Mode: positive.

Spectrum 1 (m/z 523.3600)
57.0338(1) "C3H5O+",
57.0701(12) "C4H9+",
59.0493(9) "C3H7O+",
69.0698(1) "C5H9+",
71.0855(12) "C5H11+",
83.0855(1) "C6H11+",
85.1011(10) "C6H13+",
87.0440(1) "C4H7O2+",
89.0596(6),
97.1011(1) "C7H13+",
99.1166(1) "C7H15+",
101.0960(1) "C6H13O+",
117.0908(3) "C6H13O2+",
131.1065(1) "C7H15O2+",
133.0858(1),
175.1328(1) "C9H19O3+",
199.2056(1) "C13H27O+",
211.0938(4) "C9H16NaO4+",
257.2472(3) "C16H33O2+",
267.1202(1) "C12H20NaO5+",
313.2733(1) "C19H37O3+",
315.2889(1) "C19H39O3+",
507.4260(1),
523.3602(100) "precursor"
Assignment: Best ion formula, uncertain: C28H52NaO7+. A better scan would help confirm this. Estimated probability 0.72. RT = 516 s

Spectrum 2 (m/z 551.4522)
57.0337(5) "C3H5O+",
57.0701(87) "C4H9+",
59.0494(70) "C3H7O+",
71.0855(100) "C5H11+",
83.0855(6) "C6H11+",
85.1011(88) "C6H13+",
89.0596(17),
97.1012(5) "C7H13+",
99.1168(10) "C7H15+",
101.0960(7) "C6H13O+",
103.0752(5) "C5H11O2+",
117.0909(23) "C6H13O2+",
133.0858(8),
199.2055(5) "C13H27O+",
257.2472(9) "C16H33O2+"
Assignment: Best ion formula, uncertain: C30H63O8+. Class: Organooxygen compounds. A better scan would help confirm this. Estimated probability 0.71. RT = 516 s.
Possible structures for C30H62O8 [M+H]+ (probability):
CCCCCCCCCCCCCOCC(C)OCC(C)OCC(C)OCCOCCOCCOCCO: 0.15
CCCCCCCCCCCCOCC(C)OCC(C)OCC(C)OCC(C)OCCOCCOCCO: 0.09
CCCCCCCCCCCCCCOCC(C)OCC(C)OCCOCCOCCOCCOCCO: 0.06
CCCCCCCCCCCCCCCOCC(C)OCCOCCOCCOCCOCCOCCO: 0.03
CCCCCCCCCCCCCCCCOCCOCCOCCOCCOCCOCCOCCO: 0.03
other: 0.64

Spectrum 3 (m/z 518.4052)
55.0545(5) "C4H7+",
57.0701(16) "C4H9+",
59.0494(4) "C3H7O+",
67.0543(6) "C5H7+",
71.0856(18) "C5H11+",
81.0698(8) "C6H9+",
83.0855(12) "C6H11+",
85.1011(11) "C6H13+",
89.0596(11),
95.0854(9) "C7H11+",
97.1011(27) "C7H13+",
107.0855(7) "C8H11+",
109.1012(8) "C8H13+",
125.0960(36) "C8H13O+",
133.0861(6),
171.1013(6) "C9H15O3+",
189.1120(42) "C9H17O4+",
227.1275(100) "C12H19O4+",
228.1305(5),
239.2371(4) "C16H31O+",
245.1381(47) "C12H21O5+",
313.2733(52) "C19H37O3+",
314.2765(6),
483.3676(91) "C28H51O6+",
484.3709(13)
Assignment: Best ion formula, uncertain: C28H56NO7+. RT = 517 s

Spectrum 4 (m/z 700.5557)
57.0701(88) "C4H9+",
59.0494(23) "C3H7O+",
71.0855(100) "C5H11+",
85.1011(70) "C6H13+",
87.0440(7) "C4H7O2+",
89.0596(63) "C4H9O2+",
97.1011(5) "C7H13+",
99.1167(12) "C7H15+",
113.1323(6) "C8H17+",
117.0909(8) "C6H13O2+",
127.1480(5) "C9H19+",
133.0858(49) "C6H13O3+",
177.1119(20) "C8H17O4+",
197.2262(7) "C14H29+",
255.2679(13) "C17H35O+",
313.3098(5) "C20H41O2+",
371.2270(13) "C16H35O9+",
700.5567(5) "precursor"
Assignment: Ion C36H78NO11+, likely [M+NH4]+ of C36H74O11; structure open. Class: Organooxygen compounds. Estimated probability 0.97. RT = 517 s.
Possible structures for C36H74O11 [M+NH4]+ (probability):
CCCCCCCCCCCCOCC(C)OCC(C)OCC(C)OCC(C)OCCOCCOCCOCCOCCOCCO: 0.30
other: 0.70

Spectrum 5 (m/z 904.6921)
71.0855(41) "C5H11+",
73.0648(15) "C4H9O+",
83.0854(4) "C6H11+",
85.1011(32) "C6H13+",
87.0440(23) "C4H7O2+",
89.0596(62) "C4H9O2+",
97.1012(10) "C7H13+",
99.1168(6) "C7H15+",
100.0756(7),
101.0961(12) "C6H13O+",
111.1168(4) "C8H15+",
113.1325(4) "C8H17+",
115.0753(5) "C6H11O2+",
115.1116(70) "C7H15O+",
117.0909(54) "C6H13O2+",
130.0862(5),
133.0859(17) "C6H13O3+",
156.1382(5) "C9H18NO+",
159.1378(4) "C9H19O2+",
161.1172(5) "C8H17O3+",
173.1534(100) "C10H21O2+",
174.1571(4),
175.1327(10) "C9H19O3+",
177.1119(10) "C8H17O4+",
231.1951(11) "C13H27O3+",
233.1744(5) "C12H25O4+",
257.2473(12) "C16H33O2+",
301.2734(8) "C18H37O3+"
Assignment: Best ion formula, uncertain: C46H98NO15+. Estimated probability 0.66. RT = 518 s.
Possible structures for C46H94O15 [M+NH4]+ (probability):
CCCCOCC(C)OCC(C)OCC(C)OCC(C)OCC(C)OCC(C)OCC(C)OCC(C)OCC(C)OCC(C)OCC(C)OCC(C)OCC(C)OCC(C)O: 0.43
CCCCOC(C)COC(C)COC(C)COC(C)COC(C)COC(C)COC(C)COC(C)COC(C)COC(C)COC(C)COC(C)COC(C)COC(C)CO: 0.09
other: 0.48

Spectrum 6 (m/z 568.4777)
57.0701(100) "C4H9+",
59.0494(51) "C3H7O+",
71.0855(96) "C5H11+",
85.1011(71) "C6H13+",
89.0596(24),
97.1011(5) "C7H13+",
99.1167(14) "C7H15+",
101.0961(6) "C6H13O+",
103.0753(7) "C5H11O2+",
111.1167(4) "C8H15+",
113.1324(8) "C8H17+",
117.0909(20) "C6H13O2+",
133.0858(22),
151.0962(5) "C6H15O4+",
169.1949(9) "C12H25+",
191.1275(8) "C9H19O4+",
209.1382(5) "C9H21O5+",
227.2367(19) "C15H31O+",
285.2785(26) "C18H37O2+"
Assignment: Tentatively CCCCCCCCCCCCOCC(C)OCC(C)OCC(C)OCC(C)OCCOCCOCCO or a related isomer (C30H62O8, [M+NH4]+). Class: Organooxygen compounds. Estimated probability 0.52. RT = 520 s.
Possible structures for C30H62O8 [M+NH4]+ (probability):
CCCCCCCCCCCCOCC(C)OCC(C)OCC(C)OCC(C)OCCOCCOCCO: 0.22
CCCCCCCCCCCCCOCC(C)OCC(C)OCC(C)OCCOCCOCCOCCO: 0.14
other: 0.64

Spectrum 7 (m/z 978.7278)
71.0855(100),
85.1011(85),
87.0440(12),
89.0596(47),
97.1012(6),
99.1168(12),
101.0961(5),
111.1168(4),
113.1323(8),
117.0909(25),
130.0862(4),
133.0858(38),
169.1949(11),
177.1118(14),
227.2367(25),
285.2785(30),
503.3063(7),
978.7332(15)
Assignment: By mass alone: 169.1949 C12H25+, 133.0858 C6H13O3+, 117.0909 C6H13O2+, 113.1323 C8H17+, 101.0961 C6H13O+, 99.1168 C7H15+, 97.1012 C7H13+, 89.0596 C4H9O2+, 87.0440 C4H7O2+, 85.1011 C6H13+, 71.0855 C5H11+. RT = 520 s

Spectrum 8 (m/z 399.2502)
55.0545(24) "C4H7+",
57.0702(61) "C4H9+ (*CCCC)",
59.0494(7) "C3H7O+",
71.0856(4) "C5H11+",
83.0855(31) "C6H11+",
89.0599(5) "C4H9O2+",
98.9841(12) "H4O4P+",
101.0961(46) "C6H13O+ (*CCOCCCC)",
109.1012(5) "C8H13+",
125.0000(6) "C2H6O4P+",
142.1227(8),
143.0102(17) "C2H8O5P+",
199.0729(100) "C6H16O5P+",
296.2946(8),
299.1614(45) "C12H28O6P+ (*OP(=O)(OCCOCCCC)OCCOCCCC)",
300.1649(5),
311.2942(12),
372.2055(8),
399.2544(8) "precursor"
Assignment: [M+H]+ of C18H39O7P, probably Tri(butoxyethyl)phosphate, CCCCOCCOP(=O)(OCCOCCCC)OCCOCCCC. Class: Organic phosphoric acids and derivatives. Estimated probability 0.79. RT = 521 s.
Possible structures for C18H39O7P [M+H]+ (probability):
Tri(butoxyethyl)phosphate, CCCCOCCOP(=O)(OCCOCCCC)OCCOCCCC: 0.79
other: 0.21

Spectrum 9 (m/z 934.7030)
71.0855(100) "C5H11+",
85.1011(80) "C6H13+",
87.0440(10) "C4H7O2+",
89.0596(40) "C4H9O2+",
97.1011(5) "C7H13+",
99.1167(13) "C7H15+",
101.0961(5) "C6H13O+",
113.1324(8) "C8H17+",
117.0909(21) "C6H13O2+",
133.0858(30) "C6H13O3+",
169.1949(10) "C12H25+",
177.1120(11) "C8H17O4+",
227.2367(22) "C15H31O+",
285.2785(28) "C18H37O2+",
459.2796(6) "C20H43O11+",
934.7057(11) "precursor"
Assignment: Ion C47H100NO16+, likely [M+NH4]+ of C47H96O16; structure open. Estimated probability 0.81. RT = 521 s

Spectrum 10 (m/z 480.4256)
57.0701(99) "C4H9+",
59.0494(60) "C3H7O+",
71.0855(100) "C5H11+",
85.1011(74) "C6H13+",
89.0596(12),
97.1011(7) "C7H13+",
99.1167(14) "C7H15+",
101.0960(4) "C6H13O+",
103.0753(11) "C5H11O2+",
113.1324(6) "C8H17+",
117.0909(20) "C6H13O2+",
133.0858(9),
161.1172(5) "C8H17O3+",
169.1949(8) "C12H25+",
227.2367(16) "C15H31O+",
285.2785(17),
463.3988(10) "C26H55O6+"
Assignment: Ion C26H58NO6+, likely [M+NH4]+ of C26H54O6; structure open. Estimated probability 0.89. RT = 524 s.
Possible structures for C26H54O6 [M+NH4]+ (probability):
CCCCCCCCCCCCOCC(C)OCC(C)OCC(C)OCC(C)OCCO (in silico): 0.06
CCCCCCCCCCCOCC(C)OCC(C)OCC(C)OCC(C)OCC(C)O (in silico): 0.05
other: 0.89

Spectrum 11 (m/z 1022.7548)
71.0855(100) "C5H11+",
83.0854(5) "C6H11+",
85.1011(85) "C6H13+",
87.0440(24) "C4H7O2+",
89.0596(94) "C4H9O2+",
97.1011(7) "C7H13+",
99.1167(9) "C7H15+",
111.1166(4) "C8H15+",
113.1324(6) "C8H17+",
117.0909(19) "C6H13O2+",
127.1479(5) "C9H19+",
130.0861(8),
131.0702(8) "C6H11O3+",
133.0858(80) "C6H13O3+",
141.1636(5) "C10H21+",
175.0961(5) "C8H15O4+",
177.1119(28) "C8H17O4+",
197.2262(9) "C14H29+",
221.1380(5) "C10H21O5+",
255.2681(14) "C17H35O+",
313.3095(15) "C20H41O2+",
635.3841(9) "C28H59O15+",
1022.7640(18) "precursor"
Assignment: Best ion formula, uncertain: C51H108NO18+. The call may need more than this one scan. Estimated probability 0.60. RT = 524 s

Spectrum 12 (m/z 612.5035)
57.0701(91) "C4H9+",
59.0494(24) "C3H7O+",
71.0855(100) "C5H11+",
83.0854(5) "C6H11+",
85.1011(69) "C6H13+",
87.0440(6) "C4H7O2+",
89.0596(66),
97.1011(6) "C7H13+",
99.1167(11) "C7H15+",
111.1167(4) "C8H15+",
113.1323(6) "C8H17+",
117.0909(8) "C6H13O2+",
127.1480(5) "C9H19+",
130.0862(4),
133.0858(41),
177.1119(22),
197.2261(8) "C14H29+",
255.2678(13) "C17H35O+",
283.1748(16) "C12H27O7+",
313.3100(7) "C20H41O2+",
341.2163(6) "C15H33O8+",
612.5007(5) "precursor"
Assignment: Tentatively CCCCCCCCCCCCOCC(C)OCC(C)OCC(C)OCC(C)OCCOCCOCCOCCO or a related isomer (C32H66O9, [M+NH4]+). Class: Organooxygen compounds. Estimated probability 0.57. RT = 525 s.
Possible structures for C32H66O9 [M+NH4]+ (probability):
CCCCCCCCCCCCOCC(C)OCC(C)OCC(C)OCC(C)OCCOCCOCCOCCO: 0.57
other: 0.43

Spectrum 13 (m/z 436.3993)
57.0337(5) "C3H5O+",
57.0701(96) "C4H9+",
59.0494(55) "C3H7O+",
71.0855(100) "C5H11+",
85.1011(69) "C6H13+",
89.0596(18),
97.1011(5) "C7H13+",
99.1167(11) "C7H15+",
113.1323(6) "C8H17+",
117.0909(20) "C6H13O2+",
127.1480(4) "C9H19+",
169.1949(4) "C12H25+",
227.2367(9) "C15H31O+",
285.2786(10),
419.3727(16) "C24H51O5+"
Assignment: Tentatively CCCCCCCCCCCCOCC(C)OCC(C)OCC(C)OCC(C)O or a related isomer (C24H50O5, [M+NH4]+). Class: Organooxygen compounds. Estimated probability 0.56. RT = 527 s.
Possible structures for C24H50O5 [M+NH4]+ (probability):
CCCCCCCCCCCCOCC(C)OCC(C)OCC(C)OCC(C)O: 0.56
2-[2-[2-(2-dodecoxypropoxy)propoxy]propoxy]propan-1-ol, CCCCCCCCCCCCOC(C)COC(C)COC(C)COC(C)CO: 0.21
other: 0.23

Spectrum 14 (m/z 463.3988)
57.0701(94) "C4H9+",
59.0494(37) "C3H7O+",
71.0855(100) "C5H11+",
83.0855(4) "C6H11+",
85.1011(69) "C6H13+",
89.0596(22),
97.1011(5) "C7H13+",
99.1168(9) "C7H15+",
103.0753(6) "C5H11O2+",
113.1324(5) "C8H17+",
117.0909(11) "C6H13O2+",
133.0858(14),
151.0963(5) "C6H15O4+"
Assignment: Best ion formula, uncertain: C26H55O6+. Estimated probability 0.56. RT = 527 s.
Possible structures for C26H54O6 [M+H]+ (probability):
CCCCCCCCCCCCCOCC(C)OCC(C)OCC(C)OCCOCCO: 0.40
other: 0.60

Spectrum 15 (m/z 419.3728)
57.0701(100) "C4H9+",
59.0493(49) "C3H7O+",
71.0855(96) "C5H11+",
85.1011(66) "C6H13+",
89.0596(9),
99.1167(9) "C7H15+",
113.1323(5) "C8H17+",
117.0908(15) "C6H13O2+"
Assignment: Tentatively CCCCCCCCCCCCOCC(C)OCC(C)OCC(C)OCC(C)O or a related isomer (C24H50O5, [M+H]+). Class: Organooxygen compounds. Estimated probability 0.54. RT = 527 s.
Possible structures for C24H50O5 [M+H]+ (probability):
CCCCCCCCCCCCOCC(C)OCC(C)OCC(C)OCC(C)O: 0.54
2-[2-[2-(2-dodecoxypropoxy)propoxy]propoxy]propan-1-ol, CCCCCCCCCCCCOC(C)COC(C)COC(C)COC(C)CO: 0.20
other: 0.26

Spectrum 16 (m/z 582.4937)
57.0701(59) "C4H9+",
59.0494(28) "C3H7O+",
71.0855(59) "C5H11+",
73.0284(10) "C3H5O2+",
73.0648(6) "C4H9O+",
85.1011(48) "C6H13+",
87.0440(10) "C4H7O2+",
89.0596(100),
97.1011(6) "C7H13+",
99.1167(7) "C7H15+",
111.1167(5) "C8H15+",
113.1323(4) "C8H17+",
117.0909(12) "C6H13O2+",
130.0862(9),
131.1066(23) "C7H15O2+",
147.1015(5) "C7H15O3+",
257.2472(28) "C16H33O2+",
285.2784(5) "C18H37O2+",
315.2890(19) "C19H39O3+"
Assignment: Ion C31H68NO8+, likely [M+NH4]+ of C31H64O8; structure open. Class: Organooxygen compounds. Estimated probability 0.99. RT = 528 s.
Possible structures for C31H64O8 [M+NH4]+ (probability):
CCCCCCCCCCCCOCC(C)OCC(C)OCC(C)OCC(C)OCC(C)OCCOCCO: 0.09
CCCCCCCCCCCCCOCC(C)OCC(C)OCC(C)OCC(C)OCCOCCOCCO: 0.04
other: 0.87

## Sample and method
Source given for the study: built environment
MS platform: Q Exactive
Sample metadata: surface location: garbage_can; setting: office building; extract: 50% ethanol; method: C18 positive ESI Q Exactive Plus; material: metal surface swab
Dataset: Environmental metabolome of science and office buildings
